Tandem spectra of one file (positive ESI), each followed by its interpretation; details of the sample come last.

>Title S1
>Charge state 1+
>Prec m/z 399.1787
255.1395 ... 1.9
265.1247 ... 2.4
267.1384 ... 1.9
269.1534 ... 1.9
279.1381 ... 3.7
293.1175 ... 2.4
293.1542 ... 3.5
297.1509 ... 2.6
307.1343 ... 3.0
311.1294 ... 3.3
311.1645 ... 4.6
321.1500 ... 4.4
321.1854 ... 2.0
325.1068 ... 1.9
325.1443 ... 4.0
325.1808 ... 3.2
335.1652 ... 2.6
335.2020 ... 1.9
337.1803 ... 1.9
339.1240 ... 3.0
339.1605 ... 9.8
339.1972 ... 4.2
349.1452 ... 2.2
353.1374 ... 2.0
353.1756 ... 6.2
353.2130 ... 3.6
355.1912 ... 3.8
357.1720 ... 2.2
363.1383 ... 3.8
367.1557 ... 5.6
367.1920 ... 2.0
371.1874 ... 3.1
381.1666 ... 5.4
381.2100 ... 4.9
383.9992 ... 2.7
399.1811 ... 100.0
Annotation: Mass differences fit H2O to 381.1666, C2H6O to 353.1374. No confident formula. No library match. RT 447 s.

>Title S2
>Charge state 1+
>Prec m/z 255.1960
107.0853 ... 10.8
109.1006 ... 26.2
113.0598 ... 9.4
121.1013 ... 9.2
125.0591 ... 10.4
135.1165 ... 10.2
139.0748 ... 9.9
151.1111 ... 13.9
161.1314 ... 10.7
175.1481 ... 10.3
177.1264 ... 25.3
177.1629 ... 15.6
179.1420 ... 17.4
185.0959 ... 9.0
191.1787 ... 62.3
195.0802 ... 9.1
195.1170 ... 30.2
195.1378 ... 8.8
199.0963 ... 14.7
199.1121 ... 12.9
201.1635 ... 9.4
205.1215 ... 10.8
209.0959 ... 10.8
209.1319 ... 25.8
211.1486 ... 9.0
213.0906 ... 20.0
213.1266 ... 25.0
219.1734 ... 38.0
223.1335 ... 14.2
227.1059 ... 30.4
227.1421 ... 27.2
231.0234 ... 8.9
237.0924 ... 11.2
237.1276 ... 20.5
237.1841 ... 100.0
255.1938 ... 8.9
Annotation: Mass differences fit H2O to 237.1841, 2 H2O to 219.1734, CH2O2 + H2O to 191.1787. Ion C15H27O3+, likely [M+H]+ of C15H26O3; structure open. (p = 0.88). RT 492 s.

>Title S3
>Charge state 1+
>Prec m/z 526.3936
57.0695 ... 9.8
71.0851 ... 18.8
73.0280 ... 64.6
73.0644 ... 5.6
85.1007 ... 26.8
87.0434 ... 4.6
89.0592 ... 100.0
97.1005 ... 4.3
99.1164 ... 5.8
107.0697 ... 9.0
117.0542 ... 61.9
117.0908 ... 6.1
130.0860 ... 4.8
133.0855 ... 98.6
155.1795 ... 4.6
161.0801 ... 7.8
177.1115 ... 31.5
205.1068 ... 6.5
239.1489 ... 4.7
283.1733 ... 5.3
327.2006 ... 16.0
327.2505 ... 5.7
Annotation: Ion C26H56NO9+, likely [M+NH4]+ of C26H52O9; structure open. Likely class: Carboxylic acids and derivatives. (p = 0.76). RT 618 s.
Structure candidates for C26H52O9 [M+NH4]+, most likely first: 0.14 CCCCCCCCCCCOCCOCCOCCOCCOCCOCCOCCOC=O (in silico); 0.86 not listed

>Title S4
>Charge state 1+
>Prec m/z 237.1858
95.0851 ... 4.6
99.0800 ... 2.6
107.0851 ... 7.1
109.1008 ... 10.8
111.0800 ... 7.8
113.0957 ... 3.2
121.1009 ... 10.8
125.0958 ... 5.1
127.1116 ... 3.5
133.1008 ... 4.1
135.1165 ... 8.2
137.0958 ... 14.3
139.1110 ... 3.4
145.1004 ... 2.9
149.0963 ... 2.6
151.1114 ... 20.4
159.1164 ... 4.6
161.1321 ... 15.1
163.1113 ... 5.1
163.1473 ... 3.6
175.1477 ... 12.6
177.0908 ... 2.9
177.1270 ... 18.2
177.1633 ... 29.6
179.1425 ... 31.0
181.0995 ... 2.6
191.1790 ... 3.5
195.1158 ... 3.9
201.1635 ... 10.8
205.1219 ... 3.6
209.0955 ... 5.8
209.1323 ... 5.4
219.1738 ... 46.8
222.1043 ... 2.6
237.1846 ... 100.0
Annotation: Mass differences fit H2O to 219.1738, 2 H2O to 201.1635, C2H4O2 to 177.1633. Fragments with one fitting formula: 161.1321 C12H17+, 151.1114 C10H15O+, 137.0958 C9H13O+. No confident formula. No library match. RT 493 s.

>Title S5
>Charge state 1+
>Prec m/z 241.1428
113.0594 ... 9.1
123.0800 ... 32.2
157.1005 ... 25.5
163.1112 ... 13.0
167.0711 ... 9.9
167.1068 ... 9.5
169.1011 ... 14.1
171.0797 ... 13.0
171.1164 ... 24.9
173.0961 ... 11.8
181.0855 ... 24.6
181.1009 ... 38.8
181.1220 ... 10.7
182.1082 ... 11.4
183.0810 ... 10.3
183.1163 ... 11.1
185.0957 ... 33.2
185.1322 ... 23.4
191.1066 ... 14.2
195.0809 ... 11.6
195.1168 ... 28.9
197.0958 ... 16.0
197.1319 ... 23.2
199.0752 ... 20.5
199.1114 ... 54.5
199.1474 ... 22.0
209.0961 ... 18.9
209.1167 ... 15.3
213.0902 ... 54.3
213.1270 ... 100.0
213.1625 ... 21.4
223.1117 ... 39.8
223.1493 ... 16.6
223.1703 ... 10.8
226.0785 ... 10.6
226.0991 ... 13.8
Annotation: Mass differences fit CH4O to 209.1167, C2H4O2 to 181.1220. Tentative composition C13H21O4+. The call may need more than this one scan. RT 487 s.

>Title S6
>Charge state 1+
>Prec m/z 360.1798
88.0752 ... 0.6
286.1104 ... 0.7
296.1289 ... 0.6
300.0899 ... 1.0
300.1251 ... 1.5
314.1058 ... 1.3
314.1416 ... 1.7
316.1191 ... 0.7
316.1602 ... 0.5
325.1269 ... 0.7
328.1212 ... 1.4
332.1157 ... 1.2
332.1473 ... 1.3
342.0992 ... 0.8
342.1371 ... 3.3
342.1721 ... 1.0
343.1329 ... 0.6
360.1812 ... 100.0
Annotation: Mass differences fit C2H4 to 332.1473. Fragments with one fitting formula: 88.0752 C4H10NO+. No confident formula. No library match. RT 213 s.

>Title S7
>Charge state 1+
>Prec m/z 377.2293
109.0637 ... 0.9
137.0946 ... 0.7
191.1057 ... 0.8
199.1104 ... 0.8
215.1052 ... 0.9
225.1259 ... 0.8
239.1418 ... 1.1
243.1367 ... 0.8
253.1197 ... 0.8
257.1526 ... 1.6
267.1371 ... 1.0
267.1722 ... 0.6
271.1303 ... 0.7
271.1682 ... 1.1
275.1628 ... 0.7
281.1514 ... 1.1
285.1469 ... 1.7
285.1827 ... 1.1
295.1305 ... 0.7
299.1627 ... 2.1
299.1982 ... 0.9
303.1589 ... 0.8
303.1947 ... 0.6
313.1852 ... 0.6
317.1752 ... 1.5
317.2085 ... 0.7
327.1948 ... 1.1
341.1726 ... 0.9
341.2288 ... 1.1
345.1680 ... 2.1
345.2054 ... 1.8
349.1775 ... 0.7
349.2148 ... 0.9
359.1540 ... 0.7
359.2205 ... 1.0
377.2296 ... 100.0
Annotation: Mass differences fit C2H4O2 to 317.2085. Tentative composition C20H34NaO5+. This ion alone may not settle the call. RT 548 s.

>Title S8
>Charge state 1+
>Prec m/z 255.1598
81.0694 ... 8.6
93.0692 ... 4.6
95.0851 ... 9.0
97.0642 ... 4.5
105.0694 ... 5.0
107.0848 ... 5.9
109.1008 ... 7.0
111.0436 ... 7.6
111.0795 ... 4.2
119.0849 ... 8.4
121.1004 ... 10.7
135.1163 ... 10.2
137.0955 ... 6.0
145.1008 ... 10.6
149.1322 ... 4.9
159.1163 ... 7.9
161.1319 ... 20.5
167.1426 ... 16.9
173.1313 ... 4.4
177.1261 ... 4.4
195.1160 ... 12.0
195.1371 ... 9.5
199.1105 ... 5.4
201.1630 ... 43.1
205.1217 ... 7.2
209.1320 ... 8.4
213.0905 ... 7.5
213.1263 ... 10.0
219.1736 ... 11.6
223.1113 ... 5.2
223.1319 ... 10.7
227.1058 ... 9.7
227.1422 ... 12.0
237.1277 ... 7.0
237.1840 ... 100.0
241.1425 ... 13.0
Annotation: Fragments with one fitting formula: 167.1426 C11H19O+, 161.1319 C12H17+, 121.1004 C9H13+. No confident formula. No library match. RT 520 s.

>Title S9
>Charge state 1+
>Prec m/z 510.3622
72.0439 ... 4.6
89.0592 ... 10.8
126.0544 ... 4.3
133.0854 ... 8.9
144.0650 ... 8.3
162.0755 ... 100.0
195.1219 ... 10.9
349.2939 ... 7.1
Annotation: Assigned ions: 195.1219 C8H19O5+, 162.0755 C6H12NO4+. Tentative composition C25H52NO9+. (p = 0.68). RT 472 s.

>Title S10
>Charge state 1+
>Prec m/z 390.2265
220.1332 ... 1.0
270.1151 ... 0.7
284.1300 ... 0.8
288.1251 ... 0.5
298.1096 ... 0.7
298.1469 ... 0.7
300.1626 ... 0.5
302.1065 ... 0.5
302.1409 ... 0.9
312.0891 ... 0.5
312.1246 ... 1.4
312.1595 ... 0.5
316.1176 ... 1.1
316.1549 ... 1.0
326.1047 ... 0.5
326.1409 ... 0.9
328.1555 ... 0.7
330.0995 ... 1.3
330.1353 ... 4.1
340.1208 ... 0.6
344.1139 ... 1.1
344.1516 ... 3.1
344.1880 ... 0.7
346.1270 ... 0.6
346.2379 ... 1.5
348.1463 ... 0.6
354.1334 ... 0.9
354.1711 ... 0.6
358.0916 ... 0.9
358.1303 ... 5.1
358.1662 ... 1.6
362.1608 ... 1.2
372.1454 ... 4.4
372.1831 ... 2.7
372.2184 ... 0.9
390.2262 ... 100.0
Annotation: Reads as calcium adduct ion (CaC16H36N3O5+). (p = 0.53). RT 278 s.

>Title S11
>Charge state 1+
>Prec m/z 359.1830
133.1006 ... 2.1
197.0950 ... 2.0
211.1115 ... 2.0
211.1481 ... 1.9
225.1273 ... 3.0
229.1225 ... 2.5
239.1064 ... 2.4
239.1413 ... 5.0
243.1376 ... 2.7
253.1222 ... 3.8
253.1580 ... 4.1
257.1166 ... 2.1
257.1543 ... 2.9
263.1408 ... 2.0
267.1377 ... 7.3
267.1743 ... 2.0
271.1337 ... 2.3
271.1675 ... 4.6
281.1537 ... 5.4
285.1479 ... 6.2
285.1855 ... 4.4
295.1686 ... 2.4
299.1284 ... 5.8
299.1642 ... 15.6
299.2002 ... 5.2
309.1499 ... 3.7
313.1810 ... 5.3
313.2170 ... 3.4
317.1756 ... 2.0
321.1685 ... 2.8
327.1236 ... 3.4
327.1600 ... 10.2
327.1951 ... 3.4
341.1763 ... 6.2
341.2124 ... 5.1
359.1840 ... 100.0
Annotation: Ion formula C21H27O5+; adduct and structure open. RT 533 s.

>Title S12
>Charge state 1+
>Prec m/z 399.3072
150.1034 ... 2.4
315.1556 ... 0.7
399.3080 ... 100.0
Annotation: [M+Na]+ of C21H44O5; a weak lead is 2-[2-[2-(2-tridecoxyethoxy)ethoxy]ethoxy]ethanol, CCCCCCCCCCCCCOCCOCCOCCOCCO or something close to it. Likely class: Organooxygen compounds. This ion alone may not settle the call. (p = 0.53). RT 613 s.

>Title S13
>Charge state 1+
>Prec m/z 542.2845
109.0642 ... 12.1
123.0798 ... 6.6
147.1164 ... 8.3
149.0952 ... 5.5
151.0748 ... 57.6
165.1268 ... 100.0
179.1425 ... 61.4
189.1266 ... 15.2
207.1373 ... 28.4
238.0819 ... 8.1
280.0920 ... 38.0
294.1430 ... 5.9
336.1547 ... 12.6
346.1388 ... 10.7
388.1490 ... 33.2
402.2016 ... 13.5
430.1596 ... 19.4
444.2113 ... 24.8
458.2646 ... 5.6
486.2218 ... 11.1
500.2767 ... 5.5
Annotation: Mass differences fit C4H8 to 486.2218. Fragments with one fitting formula: 165.1268 C11H17O+, 151.0748 C9H11O2+, 109.0642 C7H9O+. Formula candidates: C29H40N3O7+ (100% of fragment height). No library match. RT 516 s.

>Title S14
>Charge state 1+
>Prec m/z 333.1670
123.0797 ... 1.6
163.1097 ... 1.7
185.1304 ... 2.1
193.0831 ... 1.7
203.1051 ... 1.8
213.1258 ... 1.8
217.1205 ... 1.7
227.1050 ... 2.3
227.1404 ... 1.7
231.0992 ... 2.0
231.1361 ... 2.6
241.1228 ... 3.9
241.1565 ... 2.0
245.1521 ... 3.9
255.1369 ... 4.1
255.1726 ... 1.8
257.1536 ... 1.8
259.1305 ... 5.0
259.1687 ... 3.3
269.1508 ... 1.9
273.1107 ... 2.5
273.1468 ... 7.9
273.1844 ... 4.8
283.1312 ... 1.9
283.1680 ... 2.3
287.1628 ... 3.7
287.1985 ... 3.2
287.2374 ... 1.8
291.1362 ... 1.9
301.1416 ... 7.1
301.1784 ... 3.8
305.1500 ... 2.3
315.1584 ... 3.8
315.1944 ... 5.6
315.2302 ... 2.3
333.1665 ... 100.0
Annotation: Mass differences fit CH2O2 + H2O to 269.1508. Fragments with one fitting formula: 123.0797 C8H11O+. No confident formula. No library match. RT 528 s.

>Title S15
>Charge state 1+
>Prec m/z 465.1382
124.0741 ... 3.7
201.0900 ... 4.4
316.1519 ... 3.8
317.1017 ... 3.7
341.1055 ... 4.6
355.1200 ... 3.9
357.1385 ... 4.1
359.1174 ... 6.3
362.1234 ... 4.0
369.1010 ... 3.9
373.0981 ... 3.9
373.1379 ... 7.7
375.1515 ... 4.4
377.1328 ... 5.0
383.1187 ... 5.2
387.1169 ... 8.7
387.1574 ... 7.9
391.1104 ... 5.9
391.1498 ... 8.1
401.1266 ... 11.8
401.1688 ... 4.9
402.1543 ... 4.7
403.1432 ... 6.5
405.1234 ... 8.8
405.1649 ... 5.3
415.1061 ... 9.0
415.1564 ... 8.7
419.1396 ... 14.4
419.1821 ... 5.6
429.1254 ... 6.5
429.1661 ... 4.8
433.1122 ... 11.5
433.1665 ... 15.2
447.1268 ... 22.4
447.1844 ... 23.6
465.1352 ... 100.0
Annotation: Mass differences fit H2O to 447.1268, CH4O to 433.1122. No confident formula. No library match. RT 198 s.

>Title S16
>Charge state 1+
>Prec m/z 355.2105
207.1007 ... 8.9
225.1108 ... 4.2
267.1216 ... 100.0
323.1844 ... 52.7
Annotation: Mass differences fit CH4O to 323.1844. Formula candidates: C19H31O6+ (75% of fragment height). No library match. RT 552 s.

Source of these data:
Source given for the study: environmental samples
MS platform: Q Exactive
Setting: GOSHIP cruise, Pacific, deep water (>500 m)
Material: deep seawater dissolved organic matter
Data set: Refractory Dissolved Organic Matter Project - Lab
Keywords: dissolved organic matter
